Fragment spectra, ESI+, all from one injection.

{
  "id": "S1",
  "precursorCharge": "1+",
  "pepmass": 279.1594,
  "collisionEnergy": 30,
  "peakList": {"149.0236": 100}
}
Tentatively Dibutyl phthalate, CCCCOC(=O)c1ccccc1C(=O)OCCCC or a related isomer (C16H22O4, [M+H]+). Class: Benzene and substituted derivatives. RT = 8.2 min.
Assigned peaks: m/z 149.0236 C8H5O3+
Candidates for C16H22O4 [M+H]+, with the chance of each: 0.47 Dibutyl phthalate, CCCCOC(=O)c1ccccc1C(=O)OCCCC | 0.06 Diisobutyl phthalate, CC(C)COC(=O)c1ccccc1C(=O)OCC(C)C | 0.05 Octyl hydrogen phthalate, CCCCCCCCOC(=O)c1ccccc1C(=O)O | 0.42 not listed

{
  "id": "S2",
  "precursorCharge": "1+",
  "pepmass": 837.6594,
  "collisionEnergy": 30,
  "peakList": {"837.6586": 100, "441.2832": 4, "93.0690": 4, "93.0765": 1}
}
[M+Na]+ of C51H90O7; probably Sitoindoside I, CCCCCCCCCCCCCCCC(=O)OCC1OC(OC2CCC3(C)C(=CCC4C3CCC3(C)C(C(C)CCC(CC)C(C)C)CCC43)C2)C(O)C(O)C1O or a near isomer. RT = 8.2 min

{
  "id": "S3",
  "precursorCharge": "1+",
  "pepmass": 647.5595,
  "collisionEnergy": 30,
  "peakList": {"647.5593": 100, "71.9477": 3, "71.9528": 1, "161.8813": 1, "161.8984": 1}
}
The ion is C39H76NaO5+. This ion alone may not settle the call. RT = 8.1 min

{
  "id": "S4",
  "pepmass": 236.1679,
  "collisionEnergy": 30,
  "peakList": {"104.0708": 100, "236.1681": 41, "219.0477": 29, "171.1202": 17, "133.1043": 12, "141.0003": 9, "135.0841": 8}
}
Fragments with one fitting formula: 104.0708 C4H10NO2+. Ranked ion formulas (unconfirmed): C11H26NO2S+ 0.48. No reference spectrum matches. RT = 8.1 min

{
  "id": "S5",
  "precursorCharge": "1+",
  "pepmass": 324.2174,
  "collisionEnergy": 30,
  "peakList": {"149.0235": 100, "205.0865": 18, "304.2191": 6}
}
Likely formula C18H26O4 ([M+NH4]+, ion C18H30NO4+). Class: Benzene and substituted derivatives. RT = 8.1 min.
Assigned peaks: m/z 149.0235 C8H5O3+
Candidates for C18H26O4 [M+NH4]+, with the chance of each: 0.13 1-O-butyl 2-O-hexyl benzene-1,2-dicarboxylate, CCCCCCOC(=O)c1ccccc1C(=O)OCCCC | 0.87 not listed

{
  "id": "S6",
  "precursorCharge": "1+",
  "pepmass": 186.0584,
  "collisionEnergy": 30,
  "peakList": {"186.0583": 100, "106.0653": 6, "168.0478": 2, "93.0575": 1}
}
Tentative composition C8H12NO2S+. This spectrum alone may not be enough to confirm it. RT = 8.1 min.
Assigned peaks: m/z 93.0575 C6H7N+• | m/z 106.0653 C7H8N+ (loss of CH4O2S) | m/z 168.0478 C8H10NOS+ (loss of H2O) | m/z 186.0583 C8H12NO2S+ (precursor)

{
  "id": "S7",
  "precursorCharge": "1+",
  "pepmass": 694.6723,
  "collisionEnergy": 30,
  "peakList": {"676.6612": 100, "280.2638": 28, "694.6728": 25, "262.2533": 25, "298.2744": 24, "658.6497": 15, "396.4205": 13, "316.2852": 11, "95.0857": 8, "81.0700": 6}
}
Likely the lipid Cer 44:1;O3 (C44H87NO4, [M+H]+). RT = 8.2 min.
Assigned peaks: m/z 81.0700 C6H9+ | m/z 95.0857 C7H11+ | m/z 262.2533 C18H32N+ | m/z 280.2638 C18H34NO+ | m/z 298.2744 C18H36NO2+ | m/z 316.2852 C18H38NO3+ | m/z 396.4205 C26H54NO+ | m/z 658.6497 C44H84NO2+ (loss of 2 H2O) | m/z 676.6612 C44H86NO3+ (loss of H2O) | m/z 694.6728 C44H88NO4+ (precursor)

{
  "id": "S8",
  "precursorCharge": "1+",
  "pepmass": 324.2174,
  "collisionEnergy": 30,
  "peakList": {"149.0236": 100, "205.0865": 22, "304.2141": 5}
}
Likely formula C18H26O4 ([M+NH4]+, ion C18H30NO4+). Class: Benzene and substituted derivatives. RT = 8.2 min.
Assigned peaks: m/z 149.0236 C8H5O3+
Candidates for C18H26O4 [M+NH4]+, with the chance of each: 0.13 1-O-butyl 2-O-hexyl benzene-1,2-dicarboxylate, CCCCCCOC(=O)c1ccccc1C(=O)OCCCC | 0.87 not listed

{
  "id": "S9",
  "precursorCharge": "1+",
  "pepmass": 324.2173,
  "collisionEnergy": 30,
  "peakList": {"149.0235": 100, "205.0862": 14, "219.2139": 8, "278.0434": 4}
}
Likely formula C18H26O4 ([M+NH4]+, ion C18H30NO4+). Class: Benzene and substituted derivatives. RT = 8.1 min.
Assigned peaks: m/z 149.0235 C8H5O3+
Candidates for C18H26O4 [M+NH4]+, with the chance of each: 0.13 1-O-butyl 2-O-hexyl benzene-1,2-dicarboxylate, CCCCCCOC(=O)c1ccccc1C(=O)OCCCC | 0.87 not listed

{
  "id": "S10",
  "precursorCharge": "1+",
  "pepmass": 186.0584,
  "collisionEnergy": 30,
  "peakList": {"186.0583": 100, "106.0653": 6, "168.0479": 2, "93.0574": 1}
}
Tentative composition C8H12NO2S+. This spectrum alone may not be enough to confirm it. RT = 8.2 min.
Assigned peaks: m/z 93.0574 C6H7N+• | m/z 106.0653 C7H8N+ (loss of CH4O2S) | m/z 168.0479 C8H10NOS+ (loss of H2O) | m/z 186.0583 C8H12NO2S+ (precursor)

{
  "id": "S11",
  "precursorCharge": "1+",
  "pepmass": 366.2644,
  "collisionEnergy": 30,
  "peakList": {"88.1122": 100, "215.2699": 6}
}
Tentative composition C21H36NO4+. RT = 8.1 min.
Assigned peaks: m/z 88.1122 C5H14N+
Candidates for C21H35NO4 [M+H]+, with the chance of each: 0.07 CCCCCCCCCCCCNC(Cc1ccc(O)c(O)c1)C(=O)O | 0.93 not listed

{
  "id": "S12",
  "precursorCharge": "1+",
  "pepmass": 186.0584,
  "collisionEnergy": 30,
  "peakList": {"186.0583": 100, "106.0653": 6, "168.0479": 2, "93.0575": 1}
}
Tentative composition C8H12NO2S+. This spectrum alone may not be enough to confirm it. RT = 8.3 min.
Assigned peaks: m/z 93.0575 C6H7N+• | m/z 106.0653 C7H8N+ (loss of CH4O2S) | m/z 168.0479 C8H10NOS+ (loss of H2O) | m/z 186.0583 C8H12NO2S+ (precursor)

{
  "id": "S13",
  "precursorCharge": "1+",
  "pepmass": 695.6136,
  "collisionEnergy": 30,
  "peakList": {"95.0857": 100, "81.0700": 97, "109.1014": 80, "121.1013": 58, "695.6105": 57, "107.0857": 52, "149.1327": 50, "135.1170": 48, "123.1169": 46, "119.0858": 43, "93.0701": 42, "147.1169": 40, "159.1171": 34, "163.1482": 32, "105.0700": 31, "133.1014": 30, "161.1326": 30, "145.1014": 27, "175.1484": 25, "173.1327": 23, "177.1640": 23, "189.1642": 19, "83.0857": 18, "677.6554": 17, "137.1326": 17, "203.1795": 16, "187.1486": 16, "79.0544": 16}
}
Ranked ion formulas (unconfirmed): C50H79O+ 0.86. Top candidate: [M+H]+ of C50H78O. Under C50H79O+: peaks explained: 203.1795 C15H23+, 189.1642 C14H21+, 187.1486 C14H19+, 177.1640 C13H21+, 175.1484 C13H19+, 173.1327 C13H17+, 163.1482 C12H19+, 161.1326 C12H17+, 159.1171 C12H15+, 149.1327 C11H17+, 147.1169 C11H15+, 145.1014 C11H13+, 137.1326 C10H17+, 135.1170 C10H15+, 133.1014 C10H13+, 123.1169 C9H15+, 119.0858 C9H11+, 109.1014 C8H13+, 107.0857 C8H11+, 105.0700 C8H9+, 95.0857 C7H11+, 93.0701 C7H9+, 83.0857 C6H11+, 81.0700 C6H9+, 79.0544 C6H7+. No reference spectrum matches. RT = 8.3 min

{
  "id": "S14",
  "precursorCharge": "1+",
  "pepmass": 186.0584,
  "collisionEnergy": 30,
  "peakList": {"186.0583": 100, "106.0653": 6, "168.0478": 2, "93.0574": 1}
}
Tentative composition C8H12NO2S+. This spectrum alone may not be enough to confirm it. RT = 8.2 min.
Assigned peaks: m/z 93.0574 C6H7N+• | m/z 106.0653 C7H8N+ (loss of CH4O2S) | m/z 168.0478 C8H10NOS+ (loss of H2O) | m/z 186.0583 C8H12NO2S+ (precursor)

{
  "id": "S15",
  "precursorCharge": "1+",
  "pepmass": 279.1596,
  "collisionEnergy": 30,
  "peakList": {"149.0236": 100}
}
Tentatively Dibutyl phthalate, CCCCOC(=O)c1ccccc1C(=O)OCCCC or a related isomer (C16H22O4, [M+H]+). Class: Benzene and substituted derivatives. RT = 8.1 min.
Assigned peaks: m/z 149.0236 C8H5O3+
Candidates for C16H22O4 [M+H]+, with the chance of each: 0.48 Dibutyl phthalate, CCCCOC(=O)c1ccccc1C(=O)OCCCC | 0.07 Diisobutyl phthalate, CC(C)COC(=O)c1ccccc1C(=O)OCC(C)C | 0.06 Octyl hydrogen phthalate, CCCCCCCCOC(=O)c1ccccc1C(=O)O | 0.39 not listed

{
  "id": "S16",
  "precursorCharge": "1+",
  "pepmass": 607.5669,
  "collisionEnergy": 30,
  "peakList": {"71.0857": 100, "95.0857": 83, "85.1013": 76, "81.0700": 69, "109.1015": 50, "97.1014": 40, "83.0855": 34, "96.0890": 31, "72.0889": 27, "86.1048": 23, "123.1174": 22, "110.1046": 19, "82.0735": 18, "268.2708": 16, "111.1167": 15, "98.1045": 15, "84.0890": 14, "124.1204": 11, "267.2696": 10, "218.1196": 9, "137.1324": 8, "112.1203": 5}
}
Tentative composition C39H75O4+. RT = 8.1 min.
Assigned peaks: m/z 71.0857 C5H11+ | m/z 81.0700 C6H9+ | m/z 83.0855 C6H11+ | m/z 85.1013 C6H13+ | m/z 95.0857 C7H11+ | m/z 97.1014 C7H13+ | m/z 109.1015 C8H13+ | m/z 111.1167 C8H15+ | m/z 123.1174 C9H15+ | m/z 137.1324 C10H17+ | m/z 267.2696 C18H35O+

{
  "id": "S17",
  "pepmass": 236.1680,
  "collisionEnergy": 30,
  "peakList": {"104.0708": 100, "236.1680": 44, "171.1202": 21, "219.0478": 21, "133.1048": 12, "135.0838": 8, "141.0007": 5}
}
Ranked ion formulas (unconfirmed): C11H26NO2S+ 0.80. Top candidate: [M+H]+ of C11H25NO2S. Under C11H26NO2S+: peaks explained: 171.1202 C10H19S+, 135.0838 C6H15OS+, 133.1048 C7H17S+, 104.0708 C4H10NO2+. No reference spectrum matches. RT = 8.2 min

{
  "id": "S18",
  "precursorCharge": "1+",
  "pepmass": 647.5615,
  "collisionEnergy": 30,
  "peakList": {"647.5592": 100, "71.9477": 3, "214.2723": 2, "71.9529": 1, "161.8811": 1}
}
Tentative composition C39H76NaO5+. This ion alone may not settle the call. RT = 8.1 min

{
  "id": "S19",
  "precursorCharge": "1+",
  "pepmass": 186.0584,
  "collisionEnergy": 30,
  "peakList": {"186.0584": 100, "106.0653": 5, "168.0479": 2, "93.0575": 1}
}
Tentative composition C8H12NO2S+. This spectrum alone may not be enough to confirm it. RT = 8.1 min.
Assigned peaks: m/z 93.0575 C6H7N+• | m/z 106.0653 C7H8N+ (loss of CH4O2S) | m/z 168.0479 C8H10NOS+ (loss of H2O) | m/z 186.0584 C8H12NO2S+ (precursor)

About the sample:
Sample origin: Arabidopsis thaliana
MS platform: Thermo Q Exactive HF hybrid Orbitrap
Method: lipidomics, CSH C18, positive mode
Material: plant tissue
Title: Arabidopsis Nit1 knockout metabolomics
